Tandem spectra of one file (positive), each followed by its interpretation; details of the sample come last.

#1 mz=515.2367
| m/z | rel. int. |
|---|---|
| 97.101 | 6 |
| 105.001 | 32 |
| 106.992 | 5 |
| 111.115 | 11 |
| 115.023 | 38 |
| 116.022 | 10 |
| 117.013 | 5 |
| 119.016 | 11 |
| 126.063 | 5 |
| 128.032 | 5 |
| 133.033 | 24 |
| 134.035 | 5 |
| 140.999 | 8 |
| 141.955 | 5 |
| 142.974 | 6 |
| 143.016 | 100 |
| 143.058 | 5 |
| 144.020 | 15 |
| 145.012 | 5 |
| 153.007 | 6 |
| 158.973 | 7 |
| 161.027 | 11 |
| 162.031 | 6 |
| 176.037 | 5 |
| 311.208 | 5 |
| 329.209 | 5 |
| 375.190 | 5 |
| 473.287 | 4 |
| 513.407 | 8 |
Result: Small ions: 111.115 C8H15+, 97.101 C7H13+. It comes off at 550 s.

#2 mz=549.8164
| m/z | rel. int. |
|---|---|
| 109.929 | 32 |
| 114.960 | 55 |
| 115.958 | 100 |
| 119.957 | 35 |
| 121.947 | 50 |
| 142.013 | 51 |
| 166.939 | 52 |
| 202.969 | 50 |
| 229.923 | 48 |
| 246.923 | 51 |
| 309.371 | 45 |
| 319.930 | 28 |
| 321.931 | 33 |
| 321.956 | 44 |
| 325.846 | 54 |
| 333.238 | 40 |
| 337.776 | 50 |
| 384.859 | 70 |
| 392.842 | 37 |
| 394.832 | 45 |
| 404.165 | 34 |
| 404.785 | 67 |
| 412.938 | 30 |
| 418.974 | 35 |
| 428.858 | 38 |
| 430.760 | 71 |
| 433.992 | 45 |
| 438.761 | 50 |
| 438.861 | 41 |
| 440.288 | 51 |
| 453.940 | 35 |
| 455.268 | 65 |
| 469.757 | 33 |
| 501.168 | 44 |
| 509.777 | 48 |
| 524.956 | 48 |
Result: Small ions: 142.013 C5H4NO4+. It comes off at 587 s.

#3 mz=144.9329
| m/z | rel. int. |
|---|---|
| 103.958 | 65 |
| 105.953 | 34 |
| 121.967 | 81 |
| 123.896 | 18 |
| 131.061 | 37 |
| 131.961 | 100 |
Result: Reads as inorganic or metal-containing ion. It comes off at 557 s.

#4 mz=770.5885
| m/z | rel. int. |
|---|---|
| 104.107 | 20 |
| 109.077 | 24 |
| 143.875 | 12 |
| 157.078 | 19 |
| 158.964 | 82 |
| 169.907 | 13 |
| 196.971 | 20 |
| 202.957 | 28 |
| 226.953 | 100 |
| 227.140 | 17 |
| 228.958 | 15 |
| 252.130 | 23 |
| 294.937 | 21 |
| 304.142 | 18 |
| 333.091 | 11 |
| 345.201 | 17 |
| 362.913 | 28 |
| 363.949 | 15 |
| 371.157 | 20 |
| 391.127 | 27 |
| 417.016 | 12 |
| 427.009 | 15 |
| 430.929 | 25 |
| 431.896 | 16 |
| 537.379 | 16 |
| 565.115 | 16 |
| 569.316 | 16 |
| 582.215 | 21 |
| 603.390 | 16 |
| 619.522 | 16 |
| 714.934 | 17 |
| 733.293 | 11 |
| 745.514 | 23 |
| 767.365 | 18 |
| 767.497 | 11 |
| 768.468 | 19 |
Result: Small ions: 109.077 C6H9N2+, 104.107 C5H14NO+. Commonly read as 104.107 (choline), though other structures fit. It comes off at 549 s.

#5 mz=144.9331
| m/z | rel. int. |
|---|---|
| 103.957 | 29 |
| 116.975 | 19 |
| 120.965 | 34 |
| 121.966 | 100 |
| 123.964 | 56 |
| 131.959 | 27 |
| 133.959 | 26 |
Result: Reads as inorganic or metal-containing ion. It comes off at 554 s.

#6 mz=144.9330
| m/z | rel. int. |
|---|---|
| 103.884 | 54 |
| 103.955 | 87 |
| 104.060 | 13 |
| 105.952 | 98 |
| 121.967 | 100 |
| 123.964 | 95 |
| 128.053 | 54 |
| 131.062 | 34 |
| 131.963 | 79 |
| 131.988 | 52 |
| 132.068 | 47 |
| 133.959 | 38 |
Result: Reads as inorganic or metal-containing ion. It comes off at 537 s.

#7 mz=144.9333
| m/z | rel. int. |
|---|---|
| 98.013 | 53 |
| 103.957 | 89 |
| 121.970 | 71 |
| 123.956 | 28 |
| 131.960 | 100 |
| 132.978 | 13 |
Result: Reads as inorganic or metal-containing ion. It comes off at 556 s.

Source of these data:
MS platform: maXis
Run type: standard
Material: natural product library compound MLS002152902
Method: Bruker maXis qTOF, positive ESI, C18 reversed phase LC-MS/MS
Study: NIH Natural Products Library
